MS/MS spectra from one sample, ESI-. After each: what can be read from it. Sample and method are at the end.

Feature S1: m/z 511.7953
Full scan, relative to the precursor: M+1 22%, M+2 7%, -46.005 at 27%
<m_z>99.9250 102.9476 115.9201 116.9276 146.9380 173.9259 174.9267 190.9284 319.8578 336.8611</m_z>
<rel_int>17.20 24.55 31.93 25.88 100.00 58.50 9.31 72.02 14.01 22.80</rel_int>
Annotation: Reads as inorganic or metal-containing ion. RT 32.4 min. CE 30.

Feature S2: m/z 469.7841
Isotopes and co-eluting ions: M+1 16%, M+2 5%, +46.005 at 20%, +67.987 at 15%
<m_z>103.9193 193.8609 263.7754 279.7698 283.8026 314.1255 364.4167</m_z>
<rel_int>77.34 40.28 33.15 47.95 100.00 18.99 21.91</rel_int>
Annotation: Reads as inorganic or metal-containing ion. RT 32.4 min. CE 30.

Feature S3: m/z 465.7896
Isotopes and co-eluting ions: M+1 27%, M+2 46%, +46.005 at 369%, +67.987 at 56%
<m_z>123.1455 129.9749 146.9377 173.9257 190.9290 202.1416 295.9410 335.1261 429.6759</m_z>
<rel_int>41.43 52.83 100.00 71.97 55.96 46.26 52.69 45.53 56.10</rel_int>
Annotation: Reads as inorganic or metal-containing ion. RT 32.4 min. CE 30.

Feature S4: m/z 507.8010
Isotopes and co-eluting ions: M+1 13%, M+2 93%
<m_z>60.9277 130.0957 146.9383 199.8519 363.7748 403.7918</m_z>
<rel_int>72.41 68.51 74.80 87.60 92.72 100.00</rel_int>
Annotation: Reads as inorganic or metal-containing ion. RT 32.4 min. CE 30.

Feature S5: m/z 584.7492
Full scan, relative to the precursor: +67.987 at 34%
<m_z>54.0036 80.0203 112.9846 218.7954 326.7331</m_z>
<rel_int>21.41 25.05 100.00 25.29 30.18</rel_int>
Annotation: Reads as inorganic or metal-containing ion. RT 32.4 min. CE 30.

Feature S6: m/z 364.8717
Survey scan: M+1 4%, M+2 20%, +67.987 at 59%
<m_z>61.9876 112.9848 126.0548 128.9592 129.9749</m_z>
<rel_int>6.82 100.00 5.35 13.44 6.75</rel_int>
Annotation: Reads as inorganic or metal-containing ion. RT 32.5 min. CE 30.

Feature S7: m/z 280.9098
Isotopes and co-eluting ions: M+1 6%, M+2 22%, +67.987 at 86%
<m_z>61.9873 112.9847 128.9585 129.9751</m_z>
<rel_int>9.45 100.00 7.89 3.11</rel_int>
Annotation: Reads as inorganic or metal-containing ion. RT 32.6 min. CE 30.

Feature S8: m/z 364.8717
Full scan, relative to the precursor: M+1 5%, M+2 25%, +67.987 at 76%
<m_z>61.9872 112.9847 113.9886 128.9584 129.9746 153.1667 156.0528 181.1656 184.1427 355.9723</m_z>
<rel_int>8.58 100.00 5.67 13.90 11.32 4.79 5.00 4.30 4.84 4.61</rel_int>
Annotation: Reads as inorganic or metal-containing ion. RT 33.2 min. CE 30.

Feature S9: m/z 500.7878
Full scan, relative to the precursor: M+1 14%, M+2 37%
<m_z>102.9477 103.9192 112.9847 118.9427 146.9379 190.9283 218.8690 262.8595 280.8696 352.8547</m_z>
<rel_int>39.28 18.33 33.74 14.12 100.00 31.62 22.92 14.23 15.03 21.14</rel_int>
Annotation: Reads as inorganic or metal-containing ion. RT 33.2 min. CE 30.

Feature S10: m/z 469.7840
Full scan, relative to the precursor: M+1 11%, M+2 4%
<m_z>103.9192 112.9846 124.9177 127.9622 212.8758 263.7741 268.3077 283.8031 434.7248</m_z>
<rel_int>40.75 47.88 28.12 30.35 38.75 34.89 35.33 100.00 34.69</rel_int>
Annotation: Reads as inorganic or metal-containing ion. RT 33.2 min. CE 30.

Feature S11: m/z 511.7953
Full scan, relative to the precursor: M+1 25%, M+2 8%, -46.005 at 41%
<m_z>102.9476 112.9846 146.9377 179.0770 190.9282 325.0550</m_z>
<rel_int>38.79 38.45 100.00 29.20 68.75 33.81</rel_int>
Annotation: Reads as inorganic or metal-containing ion. RT 33.2 min. CE 30.

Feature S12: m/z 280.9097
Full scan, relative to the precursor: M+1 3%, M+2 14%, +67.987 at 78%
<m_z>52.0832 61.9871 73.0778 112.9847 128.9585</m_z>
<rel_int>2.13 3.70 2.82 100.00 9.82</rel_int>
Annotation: Reads as inorganic or metal-containing ion. RT 33.7 min. CE 30.

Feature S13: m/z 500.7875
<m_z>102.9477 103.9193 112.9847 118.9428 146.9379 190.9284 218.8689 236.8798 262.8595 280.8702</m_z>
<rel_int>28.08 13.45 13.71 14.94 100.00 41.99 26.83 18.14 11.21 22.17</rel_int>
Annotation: Reads as inorganic or metal-containing ion. The spectrum may be mixed. RT 33.9 min. CE 30.

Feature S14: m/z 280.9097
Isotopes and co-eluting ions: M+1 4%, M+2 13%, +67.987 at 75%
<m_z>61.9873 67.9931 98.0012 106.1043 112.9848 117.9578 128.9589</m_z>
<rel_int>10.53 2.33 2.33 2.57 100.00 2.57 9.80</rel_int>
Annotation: Reads as inorganic or metal-containing ion. RT 34.2 min. CE 30.

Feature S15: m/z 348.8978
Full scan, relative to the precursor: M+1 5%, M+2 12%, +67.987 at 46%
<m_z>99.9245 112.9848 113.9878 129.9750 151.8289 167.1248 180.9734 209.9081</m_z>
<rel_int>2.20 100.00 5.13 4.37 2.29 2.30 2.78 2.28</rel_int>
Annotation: Reads as inorganic or metal-containing ion. RT 34.3 min. CE 30.

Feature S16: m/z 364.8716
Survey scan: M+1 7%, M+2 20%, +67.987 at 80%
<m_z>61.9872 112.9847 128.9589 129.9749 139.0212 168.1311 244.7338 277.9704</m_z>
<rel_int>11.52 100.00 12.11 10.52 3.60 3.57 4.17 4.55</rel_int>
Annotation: Reads as inorganic or metal-containing ion. RT 34.3 min. CE 30.

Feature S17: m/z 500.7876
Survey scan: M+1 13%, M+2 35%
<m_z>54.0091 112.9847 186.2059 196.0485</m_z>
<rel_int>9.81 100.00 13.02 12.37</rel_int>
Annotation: Reads as inorganic or metal-containing ion. A better scan would help confirm this. RT 34.7 min. CE 30.

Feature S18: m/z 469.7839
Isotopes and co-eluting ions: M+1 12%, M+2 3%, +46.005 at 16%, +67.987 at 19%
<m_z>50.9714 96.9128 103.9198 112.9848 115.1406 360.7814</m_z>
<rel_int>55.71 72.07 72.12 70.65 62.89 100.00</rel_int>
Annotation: Reads as inorganic or metal-containing ion. RT 34.7 min. CE 30.

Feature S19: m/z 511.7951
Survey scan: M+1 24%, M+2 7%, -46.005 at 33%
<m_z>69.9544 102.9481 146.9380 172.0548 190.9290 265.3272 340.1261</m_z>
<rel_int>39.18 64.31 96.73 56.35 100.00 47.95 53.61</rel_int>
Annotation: Reads as inorganic or metal-containing ion. RT 34.7 min. CE 30.

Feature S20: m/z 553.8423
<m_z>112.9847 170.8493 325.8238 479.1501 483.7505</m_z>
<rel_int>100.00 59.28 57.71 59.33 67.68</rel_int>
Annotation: Reads as inorganic or metal-containing ion. RT 34.8 min. CE 30.

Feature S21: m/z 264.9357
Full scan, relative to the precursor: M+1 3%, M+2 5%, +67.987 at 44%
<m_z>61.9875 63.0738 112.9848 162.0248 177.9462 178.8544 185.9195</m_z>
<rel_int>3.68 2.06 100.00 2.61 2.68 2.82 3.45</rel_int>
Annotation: Reads as inorganic or metal-containing ion. RT 34.8 min. CE 30.

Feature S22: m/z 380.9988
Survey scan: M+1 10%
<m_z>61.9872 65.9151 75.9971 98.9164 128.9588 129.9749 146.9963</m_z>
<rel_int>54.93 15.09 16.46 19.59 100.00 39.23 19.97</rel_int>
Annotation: Reads as inorganic or metal-containing ion. RT 34.9 min. CE 30.

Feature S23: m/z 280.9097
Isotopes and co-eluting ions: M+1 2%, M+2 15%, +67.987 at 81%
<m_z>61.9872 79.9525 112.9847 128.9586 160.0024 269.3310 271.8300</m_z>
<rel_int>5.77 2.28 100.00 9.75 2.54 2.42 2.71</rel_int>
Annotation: Reads as inorganic or metal-containing ion. RT 35.1 min. CE 30.

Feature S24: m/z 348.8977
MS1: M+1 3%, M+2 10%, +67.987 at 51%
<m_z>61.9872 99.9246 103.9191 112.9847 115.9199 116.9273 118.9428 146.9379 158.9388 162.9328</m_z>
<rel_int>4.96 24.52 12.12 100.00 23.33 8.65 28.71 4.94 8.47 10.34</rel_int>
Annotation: Reads as inorganic or metal-containing ion. RT 35.1 min. CE 30.

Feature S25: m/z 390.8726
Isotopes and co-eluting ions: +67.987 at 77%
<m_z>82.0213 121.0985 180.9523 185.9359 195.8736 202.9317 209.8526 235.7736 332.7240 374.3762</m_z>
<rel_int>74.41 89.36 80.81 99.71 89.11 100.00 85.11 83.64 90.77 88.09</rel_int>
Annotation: Reads as inorganic or metal-containing ion. RT 35.1 min. CE 30.

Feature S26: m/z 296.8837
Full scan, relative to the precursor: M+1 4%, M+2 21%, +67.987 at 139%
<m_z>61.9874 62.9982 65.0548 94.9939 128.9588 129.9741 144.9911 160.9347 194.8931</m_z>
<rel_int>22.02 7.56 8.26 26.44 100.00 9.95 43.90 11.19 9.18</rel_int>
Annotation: Reads as inorganic or metal-containing ion. RT 35.2 min. CE 30.

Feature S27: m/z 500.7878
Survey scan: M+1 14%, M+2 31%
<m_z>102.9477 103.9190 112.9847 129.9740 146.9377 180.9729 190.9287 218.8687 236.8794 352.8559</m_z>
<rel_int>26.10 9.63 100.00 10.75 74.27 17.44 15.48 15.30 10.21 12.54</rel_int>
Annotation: Reads as inorganic or metal-containing ion. RT 35.5 min. CE 30.

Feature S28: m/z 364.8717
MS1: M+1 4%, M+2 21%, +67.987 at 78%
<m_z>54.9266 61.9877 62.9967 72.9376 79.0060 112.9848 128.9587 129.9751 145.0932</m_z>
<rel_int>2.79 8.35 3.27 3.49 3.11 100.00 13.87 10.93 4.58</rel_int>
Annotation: Reads as inorganic or metal-containing ion. RT 35.5 min. CE 30.

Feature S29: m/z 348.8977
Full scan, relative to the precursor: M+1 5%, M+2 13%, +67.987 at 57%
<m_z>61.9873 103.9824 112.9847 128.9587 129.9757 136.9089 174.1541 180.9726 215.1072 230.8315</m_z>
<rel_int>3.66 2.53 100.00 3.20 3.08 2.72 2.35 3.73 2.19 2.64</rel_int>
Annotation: Reads as inorganic or metal-containing ion. RT 35.7 min. CE 30.

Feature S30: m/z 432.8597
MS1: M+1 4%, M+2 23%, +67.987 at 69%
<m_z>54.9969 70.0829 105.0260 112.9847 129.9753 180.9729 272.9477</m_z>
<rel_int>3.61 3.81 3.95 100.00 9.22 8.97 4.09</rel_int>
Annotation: Reads as inorganic or metal-containing ion. RT 35.8 min. CE 30.

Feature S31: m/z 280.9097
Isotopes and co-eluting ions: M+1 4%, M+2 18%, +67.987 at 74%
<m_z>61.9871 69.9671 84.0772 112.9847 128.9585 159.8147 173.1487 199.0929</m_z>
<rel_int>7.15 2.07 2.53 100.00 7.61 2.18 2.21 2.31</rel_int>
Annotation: Reads as inorganic or metal-containing ion. RT 35.9 min. CE 30.

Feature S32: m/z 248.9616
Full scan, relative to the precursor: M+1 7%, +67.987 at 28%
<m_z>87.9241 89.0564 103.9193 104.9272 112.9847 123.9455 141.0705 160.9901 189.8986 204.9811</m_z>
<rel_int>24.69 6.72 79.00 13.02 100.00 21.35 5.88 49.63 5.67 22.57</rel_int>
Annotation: Reads as inorganic or metal-containing ion. RT 36.2 min. CE 30.

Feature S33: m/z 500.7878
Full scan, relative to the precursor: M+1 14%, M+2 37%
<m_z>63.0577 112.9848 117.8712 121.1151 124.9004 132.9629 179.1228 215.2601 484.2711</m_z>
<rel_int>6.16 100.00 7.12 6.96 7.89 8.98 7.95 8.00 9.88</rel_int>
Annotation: Reads as inorganic or metal-containing ion. A better scan would help confirm this. RT 36.2 min. CE 30.

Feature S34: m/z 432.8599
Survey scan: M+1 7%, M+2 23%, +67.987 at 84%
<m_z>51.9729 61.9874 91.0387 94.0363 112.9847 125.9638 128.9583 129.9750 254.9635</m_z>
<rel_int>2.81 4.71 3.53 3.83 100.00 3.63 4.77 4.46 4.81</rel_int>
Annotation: Reads as inorganic or metal-containing ion. RT 36.2 min. CE 30.

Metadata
Study organism: Reticulitermes speratus
MS platform: Q Exactive
Sample metadata: organism: Reticulitermes speratus; isolate: KF_MT548; tissue: King food
Repository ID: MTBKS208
